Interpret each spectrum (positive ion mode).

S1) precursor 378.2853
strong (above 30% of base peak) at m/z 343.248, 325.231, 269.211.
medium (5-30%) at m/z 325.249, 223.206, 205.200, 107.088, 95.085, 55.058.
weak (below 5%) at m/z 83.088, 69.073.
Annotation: Tentatively the lipid MG 16:1;O2 (C19H36O6, [M+NH4]+). This scan alone may not settle the call. (p = 0.60). Eluted at 388 s.
Peaks:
95.085 = C7H11+
269.211 = C16H29O3+
343.248 = C19H35O5+

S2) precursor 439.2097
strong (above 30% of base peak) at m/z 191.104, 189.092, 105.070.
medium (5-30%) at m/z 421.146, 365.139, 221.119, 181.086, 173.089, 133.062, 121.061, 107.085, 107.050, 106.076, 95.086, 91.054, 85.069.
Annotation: Low-mass fragments fit 105.070 C8H9+, 95.086 C7H11+. No confident formula. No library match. Eluted at 388 s.

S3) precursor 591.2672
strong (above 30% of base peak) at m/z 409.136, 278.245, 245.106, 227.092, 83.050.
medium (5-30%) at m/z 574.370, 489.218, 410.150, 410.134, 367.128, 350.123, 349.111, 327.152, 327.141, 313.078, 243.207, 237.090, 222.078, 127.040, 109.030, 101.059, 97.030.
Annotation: Low-mass fragments fit 83.050 C5H7O+. No confident formula. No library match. Eluted at 389 s.

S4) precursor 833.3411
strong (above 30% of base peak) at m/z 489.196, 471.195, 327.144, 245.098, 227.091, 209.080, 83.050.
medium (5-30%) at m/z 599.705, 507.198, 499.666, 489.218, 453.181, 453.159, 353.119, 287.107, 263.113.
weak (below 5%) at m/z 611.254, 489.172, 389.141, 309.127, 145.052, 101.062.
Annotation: Best ion formula, uncertain: C38H57O20+. (p = 0.79). Eluted at 390 s.
Peaks:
83.050 = C5H7O+
209.080 = C11H13O4+
227.091 = C11H15O5+
263.113 = C11H19O7+
287.107 = C20H15O2+
309.127 = C23H17O+
327.144 = C16H23O7+
489.196 = C22H33O12+
489.218 = C19H37O14+

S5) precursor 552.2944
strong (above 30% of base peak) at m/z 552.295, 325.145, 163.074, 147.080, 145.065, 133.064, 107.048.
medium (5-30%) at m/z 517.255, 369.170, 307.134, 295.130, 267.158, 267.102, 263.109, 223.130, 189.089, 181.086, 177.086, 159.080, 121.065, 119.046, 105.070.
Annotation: Best ion formula, uncertain: C32H42NO7+. This scan alone may not settle the call. (p = 0.78). Eluted at 390 s.
Peaks:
105.070 = C8H9+
107.048 = C7H7O+
121.065 = C8H9O+
133.064 = C9H9O+
145.065 = C10H9O+
147.080 = C10H11O+
159.080 = C11H11O+
163.074 = C10H11O2+
181.086 = C10H13O3+
189.089 = C12H13O2+
263.109 = C18H15O2+
267.102 = C17H15O3+
267.158 = C15H23O4+
295.130 = C19H19O3+
307.134 = C20H19O3+
325.145 = C20H21O4+
369.170 = C22H25O5+
517.255 = C32H37O6+
552.295 = precursor

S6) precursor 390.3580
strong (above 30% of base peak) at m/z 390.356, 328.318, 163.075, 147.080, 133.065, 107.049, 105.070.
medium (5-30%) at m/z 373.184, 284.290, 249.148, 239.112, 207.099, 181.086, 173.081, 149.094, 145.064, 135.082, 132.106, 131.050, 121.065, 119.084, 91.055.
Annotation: Best ion formula, uncertain: C22H48NO4+. Eluted at 392 s.

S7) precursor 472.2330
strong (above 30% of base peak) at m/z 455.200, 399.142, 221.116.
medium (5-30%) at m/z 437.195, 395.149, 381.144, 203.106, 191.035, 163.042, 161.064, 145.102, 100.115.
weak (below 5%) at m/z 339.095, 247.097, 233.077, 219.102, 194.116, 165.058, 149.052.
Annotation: Ion C26H34NO7+, likely [M+NH4]+ of C26H30O7; structure open. (p = 0.92). Eluted at 392 s.
Peaks:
145.102 = C11H13+
194.116 = C11H16NO2+
203.106 = C13H15O2+
219.102 = C13H15O3+
221.116 = C13H17O3+
395.149 = C23H23O6+
399.142 = C22H23O7+
437.195 = C26H29O6+

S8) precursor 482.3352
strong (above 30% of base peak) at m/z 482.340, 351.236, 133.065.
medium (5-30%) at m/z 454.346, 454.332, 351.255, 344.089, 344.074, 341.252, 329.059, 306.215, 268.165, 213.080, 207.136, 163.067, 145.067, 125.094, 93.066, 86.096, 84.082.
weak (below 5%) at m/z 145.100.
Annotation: Low-mass fragments fit 86.096 C5H12N+, 84.082 C5H10N+. No confident formula. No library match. Eluted at 392 s.

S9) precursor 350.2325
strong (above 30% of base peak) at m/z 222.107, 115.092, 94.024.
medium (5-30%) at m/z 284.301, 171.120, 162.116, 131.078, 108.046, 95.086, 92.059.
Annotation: Best ion formula, uncertain: C20H32NO4+. Eluted at 392 s.

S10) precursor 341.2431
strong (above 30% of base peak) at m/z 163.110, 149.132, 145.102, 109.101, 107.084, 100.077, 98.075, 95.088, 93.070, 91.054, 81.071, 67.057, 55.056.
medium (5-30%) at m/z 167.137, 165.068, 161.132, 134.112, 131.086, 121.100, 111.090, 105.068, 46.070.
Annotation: Low-mass fragments fit 100.077 C5H10NO+, 81.071 C6H9+. No confident formula. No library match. Eluted at 393 s.

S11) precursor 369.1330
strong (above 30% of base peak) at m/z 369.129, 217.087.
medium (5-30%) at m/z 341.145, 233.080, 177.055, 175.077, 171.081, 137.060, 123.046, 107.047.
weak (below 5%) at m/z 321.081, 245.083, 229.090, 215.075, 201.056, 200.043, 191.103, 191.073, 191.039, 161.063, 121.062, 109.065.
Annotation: Best ion formula, uncertain: C21H21O6+. (p = 0.60). Eluted at 393 s.
Peaks:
109.065 = C7H9O+
137.060 = C8H9O2+
171.081 = C12H11O+
175.077 = C11H11O2+
177.055 = C10H9O3+
201.056 = C12H9O3+
217.087 = C13H13O3+
233.080 = C13H13O4+
245.083 = C14H13O4+
369.129 = precursor
Possible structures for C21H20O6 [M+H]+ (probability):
COc1cc(O)ccc1C1COc2cc3c(c(O)c2C1=O)C=CC(C)(C)O3 0.14
COc1cc(Cc2cc(O)c(OC)cc2CC(=O)c2ccco2)ccc1O 0.08
other 0.78

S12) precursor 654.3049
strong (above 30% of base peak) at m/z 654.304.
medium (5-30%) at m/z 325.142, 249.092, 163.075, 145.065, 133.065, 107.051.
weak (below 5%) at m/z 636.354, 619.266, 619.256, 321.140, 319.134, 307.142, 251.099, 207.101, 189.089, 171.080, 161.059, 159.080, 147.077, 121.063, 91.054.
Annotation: Ion C39H44NO8+, likely [M+NH4]+ of C39H40O8; structure open. This scan alone may not settle the call. (p = 0.72). Eluted at 393 s.
Peaks:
91.054 = C7H7+
107.051 = C7H7O+
121.063 = C8H9O+
133.065 = C9H9O+
145.065 = C10H9O+
159.080 = C11H11O+
161.059 = C10H9O2+
163.075 = C10H11O2+
171.080 = C12H11O+
189.089 = C12H13O2+
207.101 = C12H15O3+
249.092 = C17H13O2+
319.134 = C21H19O3+
325.142 = C20H21O4+
619.266 = C39H39O7+
654.304 = precursor

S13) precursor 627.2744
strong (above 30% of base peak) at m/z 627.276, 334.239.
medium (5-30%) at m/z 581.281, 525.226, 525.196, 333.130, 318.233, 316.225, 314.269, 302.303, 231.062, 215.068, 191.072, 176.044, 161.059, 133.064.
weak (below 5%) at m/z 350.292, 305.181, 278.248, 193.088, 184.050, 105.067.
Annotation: Ion C32H44NaO11+, likely [M+Na]+ of C32H44O11; structure open. This ion alone may not settle the call. (p = 0.89). Eluted at 394 s.
Peaks:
161.059 = C10H9O2+
193.088 = C11H13O3+
627.276 = precursor

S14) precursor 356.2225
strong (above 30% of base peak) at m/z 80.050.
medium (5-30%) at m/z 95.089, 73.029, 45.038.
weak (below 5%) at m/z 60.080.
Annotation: Best ion formula, uncertain: C22H30NO3+. (p = 0.60). Eluted at 395 s.
Peaks:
73.029 = C3H5O2+
80.050 = C5H6N+
Possible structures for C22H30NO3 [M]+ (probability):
8-pyridin-1-ium-1-yloctyl (2R)-2-hydroxy-2-phenylpropanoate, CC(O)(C(=O)OCCCCCCCC[n+]1ccccc1)c1ccccc1 0.10
other 0.90

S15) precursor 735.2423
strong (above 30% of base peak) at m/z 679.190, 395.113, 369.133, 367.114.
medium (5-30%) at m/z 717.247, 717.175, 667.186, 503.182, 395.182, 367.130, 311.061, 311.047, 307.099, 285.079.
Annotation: Candidate ion formulas, none certain: C42H39O12+ 0.12. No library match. Eluted at 395 s.

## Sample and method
Source given for the study: unidentified soil organisms
MS platform: TripleTOF 5600
Study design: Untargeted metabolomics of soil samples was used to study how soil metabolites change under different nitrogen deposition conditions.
Method: positive mode, TripleTOF 5600
Material: soil
Data set: Nitrogen deposition soil samples
Tags: untargeted soil metabolomics
Accession: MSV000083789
